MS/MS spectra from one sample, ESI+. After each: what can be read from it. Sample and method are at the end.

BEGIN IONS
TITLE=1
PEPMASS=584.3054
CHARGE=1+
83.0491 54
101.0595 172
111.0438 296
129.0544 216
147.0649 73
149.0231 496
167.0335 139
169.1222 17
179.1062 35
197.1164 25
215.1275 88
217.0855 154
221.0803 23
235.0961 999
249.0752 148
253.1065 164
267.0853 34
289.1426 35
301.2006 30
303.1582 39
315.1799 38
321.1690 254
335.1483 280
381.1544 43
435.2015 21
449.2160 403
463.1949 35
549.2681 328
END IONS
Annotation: C29H46NO11+; most likely C29H42O11 as [M+NH4]+. No structure assigned. Confidence 0.78. Observed at 5.6 min.
Peak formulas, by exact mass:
- 83.0491: C5H7O+
- 101.0595: C5H9O2+
- 111.0438: C6H7O2+
- 129.0544: C6H9O3+
- 147.0649: C6H11O4+
- 149.0231: C8H5O3+
- 167.0335: C8H7O4+
- 215.1275: C11H19O4+
- 217.0855: C13H13O3+
- 235.0961: C13H15O4+
- 249.0752: C13H13O5+
- 253.1065: C13H17O5+
- 321.1690: C18H25O5+
- 335.1483: C18H23O6+
- 381.1544: C19H25O8+
- 449.2160: C24H33O8+
- 549.2681: C29H41O10+ (H2O + NH3 lost)

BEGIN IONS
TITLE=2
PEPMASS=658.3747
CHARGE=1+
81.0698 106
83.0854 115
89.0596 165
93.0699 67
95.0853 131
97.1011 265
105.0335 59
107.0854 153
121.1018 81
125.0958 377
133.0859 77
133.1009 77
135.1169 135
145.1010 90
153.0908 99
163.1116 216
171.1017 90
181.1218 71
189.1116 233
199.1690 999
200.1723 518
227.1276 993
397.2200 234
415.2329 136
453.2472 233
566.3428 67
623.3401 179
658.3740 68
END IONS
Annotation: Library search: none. Formula: undetermined. Fragments with one fitting formula: 171.1017 C9H15O3+, 163.1116 C11H15O+, 145.1010 C11H13+, 135.1169 C10H15+, 133.1009 C10H13+, 133.0859 C6H13O3+, 125.0958 C8H13O+, 107.0854 C8H11+, 97.1011 C7H13+, 95.0853 C7H11+, 93.0699 C7H9+, 89.0596 C4H9O2+, 83.0854 C6H11+, 81.0698 C6H9+. Often a marker: 89.0596 (polyethylene glycol unit); isomers are possible. Observed at 5.6 min.

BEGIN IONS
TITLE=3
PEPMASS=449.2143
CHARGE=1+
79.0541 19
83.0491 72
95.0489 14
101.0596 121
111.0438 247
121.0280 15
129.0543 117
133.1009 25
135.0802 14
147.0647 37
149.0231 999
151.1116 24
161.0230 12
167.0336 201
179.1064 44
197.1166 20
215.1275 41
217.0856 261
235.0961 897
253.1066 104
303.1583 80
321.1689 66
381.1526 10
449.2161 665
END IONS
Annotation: Tentative composition C24H33O8+. Confidence 0.83. Observed at 5.7 min.
Peak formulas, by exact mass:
- 83.0491: C5H7O+
- 101.0596: C5H9O2+
- 111.0438: C6H7O2+
- 129.0543: C6H9O3+
- 149.0231: C8H5O3+
- 167.0336: C8H7O4+
- 179.1064: C11H15O2+
- 215.1275: C11H19O4+
- 217.0856: C13H13O3+
- 235.0961: C13H15O4+
- 253.1066: C13H17O5+
- 303.1583: C18H23O4+
- 321.1689: C18H25O5+
- 449.2161: C24H33O8+ precursor

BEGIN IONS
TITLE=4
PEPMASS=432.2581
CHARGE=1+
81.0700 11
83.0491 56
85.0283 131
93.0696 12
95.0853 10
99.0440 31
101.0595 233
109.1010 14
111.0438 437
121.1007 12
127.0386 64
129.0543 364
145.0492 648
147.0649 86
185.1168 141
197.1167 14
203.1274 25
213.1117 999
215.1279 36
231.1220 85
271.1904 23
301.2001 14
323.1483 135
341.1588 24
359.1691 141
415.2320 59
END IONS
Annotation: C21H38NO8+; most likely C21H34O8 as [M+NH4]+. No structure assigned. Confidence 0.78. Observed at 5.6 min.
Peak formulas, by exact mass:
- 83.0491: C5H7O+
- 85.0283: C4H5O2+
- 101.0595: C5H9O2+
- 111.0438: C6H7O2+
- 127.0386: C6H7O3+
- 129.0543: C6H9O3+
- 145.0492: C6H9O4+
- 147.0649: C6H11O4+
- 185.1168: C10H17O3+
- 213.1117: C11H17O4+
- 231.1220: C11H19O5+
- 359.1691: C17H27O8+ (C4H11N lost)
- 415.2320: C21H35O8+ (NH3 lost)

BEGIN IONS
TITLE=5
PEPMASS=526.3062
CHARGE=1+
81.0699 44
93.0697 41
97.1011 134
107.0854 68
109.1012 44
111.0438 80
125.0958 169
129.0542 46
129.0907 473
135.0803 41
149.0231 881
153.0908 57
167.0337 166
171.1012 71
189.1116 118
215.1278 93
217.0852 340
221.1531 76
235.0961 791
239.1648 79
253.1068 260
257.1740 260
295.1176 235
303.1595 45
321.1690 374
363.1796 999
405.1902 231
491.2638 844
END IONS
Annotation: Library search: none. Formula: undetermined. Fragments with one fitting formula: 171.1012 C9H15O3+, 129.0907 C7H13O2+, 125.0958 C8H13O+, 111.0438 C6H7O2+, 107.0854 C8H11+, 97.1011 C7H13+. Observed at 5.7 min.

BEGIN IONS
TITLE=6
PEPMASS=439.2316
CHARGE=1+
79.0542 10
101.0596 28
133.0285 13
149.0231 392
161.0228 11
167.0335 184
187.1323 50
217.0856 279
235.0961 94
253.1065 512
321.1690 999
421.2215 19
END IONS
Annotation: Tentative composition C21H36NaO8+. This ion alone may not settle the call. Confidence 0.51. Observed at 5.6 min.
Peak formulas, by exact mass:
- 149.0231: C8H5O3+
- 167.0335: C8H7O4+
- 187.1323: C10H19O3+
- 217.0856: C13H13O3+
- 235.0961: C13H15O4+
- 253.1065: C13H17O5+
- 321.1690: C18H25O5+

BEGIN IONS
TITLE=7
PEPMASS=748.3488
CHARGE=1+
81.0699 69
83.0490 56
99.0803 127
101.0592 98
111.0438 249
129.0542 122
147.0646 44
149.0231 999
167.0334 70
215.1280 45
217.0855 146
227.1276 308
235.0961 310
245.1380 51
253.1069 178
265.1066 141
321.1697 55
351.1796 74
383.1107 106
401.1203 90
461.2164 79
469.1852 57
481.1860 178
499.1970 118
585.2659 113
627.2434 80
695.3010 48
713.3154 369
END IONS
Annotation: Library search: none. Formula: undetermined. Fragments with one fitting formula: 129.0542 C6H9O3+, 111.0438 C6H7O2+, 101.0592 C5H9O2+, 99.0803 C6H11O+, 83.0490 C5H7O+, 81.0699 C6H9+. Observed at 5.7 min.

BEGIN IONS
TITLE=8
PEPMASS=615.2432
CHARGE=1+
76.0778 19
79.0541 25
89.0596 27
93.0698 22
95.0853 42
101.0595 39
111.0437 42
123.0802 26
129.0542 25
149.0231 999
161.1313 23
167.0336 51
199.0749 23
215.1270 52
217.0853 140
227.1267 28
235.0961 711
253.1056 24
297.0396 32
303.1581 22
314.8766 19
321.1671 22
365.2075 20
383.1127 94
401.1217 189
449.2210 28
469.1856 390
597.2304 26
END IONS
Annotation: Tentative composition C32H39O12+. Confidence 0.51. Observed at 5.7 min.
Peak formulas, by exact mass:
- 95.0853: C7H11+
- 111.0437: C6H7O2+
- 149.0231: C8H5O3+
- 167.0336: C8H7O4+
- 215.1270: C11H19O4+
- 217.0853: C13H13O3+
- 235.0961: C13H15O4+
- 383.1127: C21H19O7+
- 401.1217: C21H21O8+
- 469.1856: C26H29O8+

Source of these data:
Species named by the depositors: Homo sapiens
MS platform: Q Exactive
Sample: extract: ethanol; setting: house; material: surface swab
Study: Homechem LCMS data
Tags: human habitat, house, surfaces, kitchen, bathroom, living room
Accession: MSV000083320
